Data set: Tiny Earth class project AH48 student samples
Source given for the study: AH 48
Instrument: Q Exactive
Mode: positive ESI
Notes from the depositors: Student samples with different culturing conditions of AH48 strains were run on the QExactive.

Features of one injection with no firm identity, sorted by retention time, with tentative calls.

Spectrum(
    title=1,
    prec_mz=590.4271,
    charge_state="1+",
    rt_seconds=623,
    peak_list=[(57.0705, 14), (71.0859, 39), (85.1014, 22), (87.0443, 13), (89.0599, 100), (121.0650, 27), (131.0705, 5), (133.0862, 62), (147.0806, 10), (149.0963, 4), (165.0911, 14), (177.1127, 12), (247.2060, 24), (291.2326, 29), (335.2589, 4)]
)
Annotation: [M+NH4]+ of C31H56O9; a weak lead is CCCCCCCCCc1ccc(OCCOCCOCCOCCOCCOCCOCCOCCO)cc1 or something close to it. Class: Phenol ethers.
Peaks: m/z 57.0705 C4H9+; m/z 71.0859 C5H11+; m/z 85.1014 C6H13+; m/z 87.0443 C4H7O2+; m/z 121.0650 C8H9O+; m/z 131.0705 C6H11O3+; m/z 147.0806 C10H11O+; m/z 149.0963 C10H13O+; m/z 165.0911 C10H13O2+; m/z 247.2060 C17H27O+; m/z 291.2326 C19H31O2+
Structure candidates for C31H56O9 [M+NH4]+, most likely first: CCCCCCCCCc1ccc(OCCOCCOCCOCCOCCOCCOCCOCCO)cc1 0.30; CCCCCCC(C)(C)c1ccc(OCCOCCOCCOCCOCCOCCOCCOCCO)cc1 0.20; something else 0.50

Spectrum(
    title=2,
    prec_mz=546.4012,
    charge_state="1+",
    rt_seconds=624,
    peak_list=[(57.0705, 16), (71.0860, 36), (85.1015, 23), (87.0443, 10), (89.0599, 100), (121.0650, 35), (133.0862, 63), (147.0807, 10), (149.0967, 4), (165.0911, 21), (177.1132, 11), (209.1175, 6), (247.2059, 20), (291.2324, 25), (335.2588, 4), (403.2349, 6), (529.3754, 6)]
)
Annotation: [M+NH4]+ of C29H52O8; a weak lead is CCCCCCCCCc1ccc(OCCOCCOCCOCCOCCOCCOCCO)cc1 or something close to it. Class: Benzene and substituted derivatives.
Peaks: m/z 57.0705 C4H9+; m/z 71.0860 C5H11+; m/z 85.1015 C6H13+; m/z 87.0443 C4H7O2+; m/z 121.0650 C8H9O+; m/z 147.0807 C10H11O+; m/z 149.0967 C10H13O+; m/z 165.0911 C10H13O2+; m/z 209.1175 C12H17O3+; m/z 247.2059 C17H27O+; m/z 291.2324 C19H31O2+; m/z 403.2349 C20H35O8+; m/z 529.3754 C29H53O8+ (loss of NH3)
Structure candidates for C29H52O8 [M+NH4]+, most likely first: CCCCCCCCCc1ccc(OCCOCCOCCOCCOCCOCCOCCO)cc1 0.22; CCCCCCC(C)(C)c1ccc(OCCOCCOCCOCCOCCOCCOCCO)cc1 0.18; something else 0.60

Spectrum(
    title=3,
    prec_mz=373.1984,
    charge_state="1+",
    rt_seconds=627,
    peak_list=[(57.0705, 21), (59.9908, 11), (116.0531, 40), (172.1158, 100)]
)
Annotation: Candidate ion formulas, none certain: C18H33N2O2S2+, score 0.83. The first would be C18H32N2O2S2 as [M+H]+. Under C18H33N2O2S2+: peaks explained: 172.1158 C9H18NS+, 116.0531 C5H10NS+, 59.9908 CH2NS+, 57.0705 C4H9+.

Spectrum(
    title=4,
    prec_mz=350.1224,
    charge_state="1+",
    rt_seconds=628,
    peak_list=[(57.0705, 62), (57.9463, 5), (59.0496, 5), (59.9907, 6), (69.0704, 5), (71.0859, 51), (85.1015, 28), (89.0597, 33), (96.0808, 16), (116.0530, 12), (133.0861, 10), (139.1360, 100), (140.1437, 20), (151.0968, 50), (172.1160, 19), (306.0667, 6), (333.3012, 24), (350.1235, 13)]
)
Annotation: No annotation.

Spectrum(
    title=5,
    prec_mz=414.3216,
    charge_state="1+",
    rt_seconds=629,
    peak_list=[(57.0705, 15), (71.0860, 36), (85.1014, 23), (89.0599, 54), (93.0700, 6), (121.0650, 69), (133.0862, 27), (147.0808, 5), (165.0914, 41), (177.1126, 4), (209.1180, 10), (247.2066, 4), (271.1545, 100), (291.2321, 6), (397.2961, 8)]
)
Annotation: Ion C23H44NO5+, likely [M+NH4]+ of C23H40O5; structure open.
Peaks: m/z 57.0705 C4H9+; m/z 71.0860 C5H11+; m/z 85.1014 C6H13+; m/z 93.0700 C7H9+; m/z 121.0650 C8H9O+; m/z 147.0808 C10H11O+; m/z 165.0914 C10H13O2+; m/z 209.1180 C12H17O3+; m/z 271.1545 C14H23O5+; m/z 397.2961 C23H41O5+ (loss of NH3)
Structure candidates for C23H40O5 [M+NH4]+, most likely first: CCCCCCC(C)(C)c1ccc(OCCOCCOCCOCCO)cc1 0.30; something else 0.70

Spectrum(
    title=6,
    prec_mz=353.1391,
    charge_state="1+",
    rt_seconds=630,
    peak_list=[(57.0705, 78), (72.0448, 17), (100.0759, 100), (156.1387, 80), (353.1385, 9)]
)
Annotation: Candidate ion formulas, none certain: C13H25N2O7S+, score 0.14.

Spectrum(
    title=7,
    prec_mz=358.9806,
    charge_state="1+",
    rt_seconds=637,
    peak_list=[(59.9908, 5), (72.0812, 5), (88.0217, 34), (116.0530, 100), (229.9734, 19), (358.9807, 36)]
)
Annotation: Reads as aluminium adduct ion (AlC15H8O7S+).

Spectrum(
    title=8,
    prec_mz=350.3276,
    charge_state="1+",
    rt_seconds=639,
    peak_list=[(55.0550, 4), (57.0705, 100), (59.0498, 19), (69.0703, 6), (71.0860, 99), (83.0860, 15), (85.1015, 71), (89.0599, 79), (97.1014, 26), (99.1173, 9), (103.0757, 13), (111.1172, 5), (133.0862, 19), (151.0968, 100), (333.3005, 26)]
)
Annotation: [M+NH4]+ of C19H40O4; a weak lead is 2-[2-(2-tridecoxyethoxy)ethoxy]ethanol, CCCCCCCCCCCCCOCCOCCOCCO or something close to it. Class: Organooxygen compounds.
Peaks: m/z 55.0550 C4H7+; m/z 57.0705 C4H9+; m/z 59.0498 C3H7O+; m/z 69.0703 C5H9+; m/z 71.0860 C5H11+; m/z 83.0860 C6H11+; m/z 85.1015 C6H13+; m/z 97.1014 C7H13+; m/z 99.1173 C7H15+; m/z 103.0757 C5H11O2+; m/z 111.1172 C8H15+; m/z 151.0968 C6H15O4+; m/z 333.3005 C19H41O4+ (loss of NH3)
Structure candidates for C19H40O4 [M+NH4]+, most likely first: 2-[2-(2-tridecoxyethoxy)ethoxy]ethanol, CCCCCCCCCCCCCOCCOCCOCCO 0.56; 2-[2-[2-(11-methyldodecoxy)ethoxy]ethoxy]ethanol, CC(C)CCCCCCCCCCOCCOCCOCCO 0.07; something else 0.37

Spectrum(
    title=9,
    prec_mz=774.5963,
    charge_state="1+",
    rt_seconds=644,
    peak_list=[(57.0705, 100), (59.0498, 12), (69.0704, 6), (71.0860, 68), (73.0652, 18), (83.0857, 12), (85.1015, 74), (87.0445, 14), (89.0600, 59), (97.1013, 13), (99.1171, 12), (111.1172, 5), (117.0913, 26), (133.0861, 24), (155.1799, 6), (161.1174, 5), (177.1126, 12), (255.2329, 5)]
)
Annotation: Ion C39H84NO13+, likely [M+NH4]+ of C39H80O13; structure open.
Peaks: m/z 57.0705 C4H9+; m/z 59.0498 C3H7O+; m/z 69.0704 C5H9+; m/z 71.0860 C5H11+; m/z 73.0652 C4H9O+; m/z 83.0857 C6H11+; m/z 85.1015 C6H13+; m/z 87.0445 C4H7O2+; m/z 89.0600 C4H9O2+; m/z 97.1013 C7H13+; m/z 99.1171 C7H15+; m/z 111.1172 C8H15+; m/z 117.0913 C6H13O2+; m/z 133.0861 C6H13O3+; m/z 155.1799 C11H23+; m/z 161.1174 C8H17O3+; m/z 177.1126 C8H17O4+; m/z 255.2329 C16H31O2+
Structure candidates for C39H80O13 [M+NH4]+, most likely first: CCCCCCCCCCCCCCCOCCOCCOCCOCCOCCOCCOCCOCCOCCOCCOCCOCCO 0.08; CCCCCCCCCCCCCOCC(C)OCC(C)OCCOCCOCCOCCOCCOCCOCCOCCOCCOCCO (in silico) 0.03; CCCCCCCCCCCCOCC(C)OCC(C)OCC(C)OCCOCCOCCOCCOCCOCCOCCOCCOCCO (in silico) 0.03; something else 0.86

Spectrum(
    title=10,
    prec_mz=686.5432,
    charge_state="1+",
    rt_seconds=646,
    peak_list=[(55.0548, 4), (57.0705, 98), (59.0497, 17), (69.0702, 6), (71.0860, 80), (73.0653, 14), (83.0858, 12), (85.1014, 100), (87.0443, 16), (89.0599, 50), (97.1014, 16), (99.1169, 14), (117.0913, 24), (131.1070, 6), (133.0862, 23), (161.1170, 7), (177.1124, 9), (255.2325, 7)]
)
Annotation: Ion C35H76NO11+, likely [M+NH4]+ of C35H72O11; structure open. Class: Organooxygen compounds.
Peaks: m/z 55.0548 C4H7+; m/z 57.0705 C4H9+; m/z 59.0497 C3H7O+; m/z 69.0702 C5H9+; m/z 71.0860 C5H11+; m/z 73.0653 C4H9O+; m/z 83.0858 C6H11+; m/z 85.1014 C6H13+; m/z 87.0443 C4H7O2+; m/z 89.0599 C4H9O2+; m/z 97.1014 C7H13+; m/z 99.1169 C7H15+; m/z 117.0913 C6H13O2+; m/z 131.1070 C7H15O2+; m/z 133.0862 C6H13O3+; m/z 161.1170 C8H17O3+; m/z 177.1124 C8H17O4+; m/z 255.2325 C16H31O2+
Structure candidates for C35H72O11 [M+NH4]+, most likely first: CCCCCCCCCCOCC(C)OCC(C)OCC(C)OCC(C)OCC(C)OCCOCCOCCOCCOCCO (in silico) 0.20; something else 0.80

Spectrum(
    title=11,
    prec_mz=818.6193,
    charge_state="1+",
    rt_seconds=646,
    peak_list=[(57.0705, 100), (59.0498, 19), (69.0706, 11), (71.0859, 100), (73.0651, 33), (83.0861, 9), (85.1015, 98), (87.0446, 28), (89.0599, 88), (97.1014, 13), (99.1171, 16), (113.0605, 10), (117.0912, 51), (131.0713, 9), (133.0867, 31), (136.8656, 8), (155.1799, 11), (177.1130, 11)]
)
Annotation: Ion C41H88NO14+, likely [M+NH4]+ of C41H84O14; structure open. Class: Organooxygen compounds.
Peaks: m/z 57.0705 C4H9+; m/z 59.0498 C3H7O+; m/z 69.0706 C5H9+; m/z 71.0859 C5H11+; m/z 73.0651 C4H9O+; m/z 83.0861 C6H11+; m/z 85.1015 C6H13+; m/z 87.0446 C4H7O2+; m/z 89.0599 C4H9O2+; m/z 97.1014 C7H13+; m/z 99.1171 C7H15+; m/z 113.0605 C6H9O2+; m/z 117.0912 C6H13O2+; m/z 131.0713 C6H11O3+; m/z 133.0867 C6H13O3+; m/z 155.1799 C11H23+; m/z 177.1130 C8H17O4+
Structure candidates for C41H84O14 [M+NH4]+, most likely first: CCCCCCCCCCCCCCCOCCOCCOCCOCCOCCOCCOCCOCCOCCOCCOCCOCCOCCO 0.51; something else 0.49

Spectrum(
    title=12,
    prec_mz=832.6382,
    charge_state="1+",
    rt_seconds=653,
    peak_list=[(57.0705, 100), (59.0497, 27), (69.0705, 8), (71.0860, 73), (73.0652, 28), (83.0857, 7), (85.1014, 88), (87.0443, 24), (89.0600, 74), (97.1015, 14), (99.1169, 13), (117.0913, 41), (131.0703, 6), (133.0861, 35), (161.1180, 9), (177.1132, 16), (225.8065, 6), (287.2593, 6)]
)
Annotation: [M+NH4]+ of C42H86O14; a weak lead is CCCCCCCCCCCCCCCCOCCOCCOCCOCCOCCOCCOCCOCCOCCOCCOCCOCCOCCO or something close to it. Class: Organooxygen compounds.
Peaks: m/z 57.0705 C4H9+; m/z 59.0497 C3H7O+; m/z 69.0705 C5H9+; m/z 71.0860 C5H11+; m/z 73.0652 C4H9O+; m/z 83.0857 C6H11+; m/z 85.1014 C6H13+; m/z 87.0443 C4H7O2+; m/z 89.0600 C4H9O2+; m/z 97.1015 C7H13+; m/z 99.1169 C7H15+; m/z 117.0913 C6H13O2+; m/z 131.0703 C6H11O3+; m/z 133.0861 C6H13O3+; m/z 161.1180 C8H17O3+; m/z 177.1132 C8H17O4+; m/z 287.2593 C17H35O3+

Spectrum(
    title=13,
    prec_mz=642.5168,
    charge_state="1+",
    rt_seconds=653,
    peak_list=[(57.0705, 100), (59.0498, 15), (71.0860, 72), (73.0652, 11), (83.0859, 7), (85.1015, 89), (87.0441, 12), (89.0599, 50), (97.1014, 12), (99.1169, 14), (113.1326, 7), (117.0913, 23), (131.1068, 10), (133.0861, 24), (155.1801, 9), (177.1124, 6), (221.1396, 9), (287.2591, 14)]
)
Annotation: Ion C33H72NO10+, likely [M+NH4]+ of C33H68O10; structure open. Class: Organooxygen compounds.
Peaks: m/z 57.0705 C4H9+; m/z 59.0498 C3H7O+; m/z 71.0860 C5H11+; m/z 73.0652 C4H9O+; m/z 83.0859 C6H11+; m/z 85.1015 C6H13+; m/z 87.0441 C4H7O2+; m/z 89.0599 C4H9O2+; m/z 97.1014 C7H13+; m/z 99.1169 C7H15+; m/z 113.1326 C8H17+; m/z 117.0913 C6H13O2+; m/z 131.1068 C7H15O2+; m/z 133.0861 C6H13O3+; m/z 155.1801 C11H23+; m/z 177.1124 C8H17O4+; m/z 221.1396 C10H21O5+; m/z 287.2591 C17H35O3+
Structure candidates for C33H68O10 [M+NH4]+, most likely first: CCCCCCCCCCCCOCC(C)OCC(C)OCC(C)OCCOCCOCCOCCOCCOCCO 0.15; CCCCCCCCCCCCCOCC(C)OCC(C)OCCOCCOCCOCCOCCOCCOCCO 0.06; something else 0.79

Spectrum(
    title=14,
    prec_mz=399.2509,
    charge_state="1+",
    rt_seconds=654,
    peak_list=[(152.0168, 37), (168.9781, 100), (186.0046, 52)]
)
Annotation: Candidate ion formulas, none certain: C21H39N2OS2+, score 0.16.

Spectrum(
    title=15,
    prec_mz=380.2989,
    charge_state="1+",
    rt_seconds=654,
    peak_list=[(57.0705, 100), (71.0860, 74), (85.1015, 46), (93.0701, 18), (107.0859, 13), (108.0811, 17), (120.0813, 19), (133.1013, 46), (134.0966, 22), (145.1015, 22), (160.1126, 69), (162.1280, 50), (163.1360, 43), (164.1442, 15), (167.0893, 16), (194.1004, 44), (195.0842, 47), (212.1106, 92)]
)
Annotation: Candidate ion formulas, none certain: C23H42NOS+, score 0.28.

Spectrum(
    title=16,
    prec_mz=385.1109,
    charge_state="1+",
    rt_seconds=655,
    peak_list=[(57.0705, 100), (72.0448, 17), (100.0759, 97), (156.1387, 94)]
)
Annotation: Unassigned.

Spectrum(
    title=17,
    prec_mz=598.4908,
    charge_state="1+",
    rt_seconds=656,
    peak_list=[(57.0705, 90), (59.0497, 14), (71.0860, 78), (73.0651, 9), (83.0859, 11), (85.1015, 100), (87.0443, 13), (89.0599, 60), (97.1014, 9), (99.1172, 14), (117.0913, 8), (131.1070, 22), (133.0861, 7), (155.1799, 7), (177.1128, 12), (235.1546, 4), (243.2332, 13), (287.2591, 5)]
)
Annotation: [M+NH4]+ of C31H64O9; a weak lead is CCCCCCCCCCCCCCCOCCOCCOCCOCCOCCOCCOCCOCCO or something close to it. Class: Organooxygen compounds.
Peaks: m/z 57.0705 C4H9+; m/z 59.0497 C3H7O+; m/z 71.0860 C5H11+; m/z 73.0651 C4H9O+; m/z 83.0859 C6H11+; m/z 85.1015 C6H13+; m/z 87.0443 C4H7O2+; m/z 97.1014 C7H13+; m/z 99.1172 C7H15+; m/z 117.0913 C6H13O2+; m/z 131.1070 C7H15O2+; m/z 155.1799 C11H23+; m/z 235.1546 C11H23O5+; m/z 243.2332 C15H31O2+; m/z 287.2591 C17H35O3+
Structure candidates for C31H64O9 [M+NH4]+, most likely first: CCCCCCCCCCCCCCCOCCOCCOCCOCCOCCOCCOCCOCCO 0.61; something else 0.39

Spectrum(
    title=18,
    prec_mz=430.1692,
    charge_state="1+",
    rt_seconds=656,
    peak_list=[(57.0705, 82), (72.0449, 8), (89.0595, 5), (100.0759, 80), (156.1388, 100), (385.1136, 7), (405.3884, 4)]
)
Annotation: Unknown.

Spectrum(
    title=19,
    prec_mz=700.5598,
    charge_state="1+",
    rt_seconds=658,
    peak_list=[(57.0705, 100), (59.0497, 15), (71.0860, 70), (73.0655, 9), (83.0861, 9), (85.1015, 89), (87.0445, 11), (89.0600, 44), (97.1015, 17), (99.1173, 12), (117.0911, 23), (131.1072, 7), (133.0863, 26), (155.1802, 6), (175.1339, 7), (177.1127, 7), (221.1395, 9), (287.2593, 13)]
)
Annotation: Ion C36H78NO11+, likely [M+NH4]+ of C36H74O11; structure open. Class: Organooxygen compounds.
Peaks: m/z 57.0705 C4H9+; m/z 59.0497 C3H7O+; m/z 71.0860 C5H11+; m/z 73.0655 C4H9O+; m/z 83.0861 C6H11+; m/z 85.1015 C6H13+; m/z 87.0445 C4H7O2+; m/z 89.0600 C4H9O2+; m/z 97.1015 C7H13+; m/z 99.1173 C7H15+; m/z 117.0911 C6H13O2+; m/z 131.1072 C7H15O2+; m/z 133.0863 C6H13O3+; m/z 155.1802 C11H23+; m/z 175.1339 C9H19O3+; m/z 177.1127 C8H17O4+; m/z 221.1395 C10H21O5+; m/z 287.2593 C17H35O3+
Structure candidates for C36H74O11 [M+NH4]+, most likely first: CCCCCCCCCCCCOCC(C)OCC(C)OCC(C)OCC(C)OCCOCCOCCOCCOCCOCCO 0.30; something else 0.70

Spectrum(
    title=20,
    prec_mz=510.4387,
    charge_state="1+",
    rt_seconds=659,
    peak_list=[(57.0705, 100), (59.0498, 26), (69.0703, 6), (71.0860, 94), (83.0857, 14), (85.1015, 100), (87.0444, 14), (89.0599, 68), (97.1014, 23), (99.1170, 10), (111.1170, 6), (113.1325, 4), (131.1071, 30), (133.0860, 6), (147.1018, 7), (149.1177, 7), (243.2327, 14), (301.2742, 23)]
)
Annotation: [M+NH4]+ of C27H56O7; a weak lead is CCCCCCCCCCCCCCCOCCOCCOCCOCCOCCOCCO or something close to it. Class: Organooxygen compounds.
Peaks: m/z 57.0705 C4H9+; m/z 59.0498 C3H7O+; m/z 69.0703 C5H9+; m/z 71.0860 C5H11+; m/z 83.0857 C6H11+; m/z 85.1015 C6H13+; m/z 87.0444 C4H7O2+; m/z 97.1014 C7H13+; m/z 99.1170 C7H15+; m/z 111.1170 C8H15+; m/z 113.1325 C8H17+; m/z 131.1071 C7H15O2+; m/z 147.1018 C7H15O3+; m/z 149.1177 C7H17O3+; m/z 243.2327 C15H31O2+
Structure candidates for C27H56O7 [M+NH4]+, most likely first: CCCCCCCCCCCCCCCOCCOCCOCCOCCOCCOCCO 0.36; CCCCCCCCCCCCOCCOCCOCCOCCOCCOCCOC(C)C 0.05; something else 0.59

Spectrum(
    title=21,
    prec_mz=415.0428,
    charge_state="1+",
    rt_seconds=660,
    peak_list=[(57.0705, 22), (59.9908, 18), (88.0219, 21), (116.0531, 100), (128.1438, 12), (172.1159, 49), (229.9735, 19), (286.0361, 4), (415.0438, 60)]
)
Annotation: Unknown.

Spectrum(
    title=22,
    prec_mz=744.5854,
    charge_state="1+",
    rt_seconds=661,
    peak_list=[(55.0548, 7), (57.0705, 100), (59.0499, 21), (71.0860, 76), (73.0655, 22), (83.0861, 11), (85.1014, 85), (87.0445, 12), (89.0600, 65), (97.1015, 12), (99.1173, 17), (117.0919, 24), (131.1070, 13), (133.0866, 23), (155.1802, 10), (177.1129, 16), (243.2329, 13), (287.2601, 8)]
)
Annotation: Ion C38H82NO12+, likely [M+NH4]+ of C38H78O12; structure open. Class: Organooxygen compounds.
Peaks: m/z 55.0548 C4H7+; m/z 57.0705 C4H9+; m/z 59.0499 C3H7O+; m/z 71.0860 C5H11+; m/z 73.0655 C4H9O+; m/z 83.0861 C6H11+; m/z 85.1014 C6H13+; m/z 87.0445 C4H7O2+; m/z 89.0600 C4H9O2+; m/z 97.1015 C7H13+; m/z 99.1173 C7H15+; m/z 117.0919 C6H13O2+; m/z 131.1070 C7H15O2+; m/z 133.0866 C6H13O3+; m/z 155.1802 C11H23+; m/z 177.1129 C8H17O4+; m/z 243.2329 C15H31O2+
Structure candidates for C38H78O12 [M+NH4]+, most likely first: CCCCCCCCCCCCOCC(C)OCC(C)OCC(C)OCC(C)OCCOCCOCCOCCOCCOCCOCCO (in silico) 0.15; something else 0.85

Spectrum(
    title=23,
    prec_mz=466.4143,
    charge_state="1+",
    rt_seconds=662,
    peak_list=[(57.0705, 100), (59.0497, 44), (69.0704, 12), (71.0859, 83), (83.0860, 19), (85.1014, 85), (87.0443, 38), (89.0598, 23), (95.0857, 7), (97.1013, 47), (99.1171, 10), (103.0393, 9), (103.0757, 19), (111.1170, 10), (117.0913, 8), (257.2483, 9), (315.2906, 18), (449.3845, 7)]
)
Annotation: No confident match or formula.

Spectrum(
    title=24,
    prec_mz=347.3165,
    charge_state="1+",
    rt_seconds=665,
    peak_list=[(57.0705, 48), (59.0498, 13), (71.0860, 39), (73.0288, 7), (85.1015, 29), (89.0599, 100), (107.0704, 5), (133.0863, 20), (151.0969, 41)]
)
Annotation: [M+H]+ of C20H42O4; probably 2-[2-(2-tetradecoxyethoxy)ethoxy]ethanol, CCCCCCCCCCCCCCOCCOCCOCCO or a near isomer. Class: Organooxygen compounds.
Peaks: m/z 57.0705 C4H9+; m/z 59.0498 C3H7O+; m/z 71.0860 C5H11+; m/z 73.0288 C3H5O2+; m/z 85.1015 C6H13+; m/z 107.0704 C4H11O3+; m/z 151.0969 C6H15O4+
Structure candidates for C20H42O4 [M+H]+, most likely first: 2-[2-(2-tetradecoxyethoxy)ethoxy]ethanol, CCCCCCCCCCCCCCOCCOCCOCCO 0.71; something else 0.29

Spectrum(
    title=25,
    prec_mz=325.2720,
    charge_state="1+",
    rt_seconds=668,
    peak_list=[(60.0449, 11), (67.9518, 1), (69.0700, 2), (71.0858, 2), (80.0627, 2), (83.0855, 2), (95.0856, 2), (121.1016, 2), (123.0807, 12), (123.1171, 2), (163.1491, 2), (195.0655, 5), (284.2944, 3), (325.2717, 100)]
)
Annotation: Composition C18H38NaO3+; not identified further. Another ion of the same compound would help confirm this.
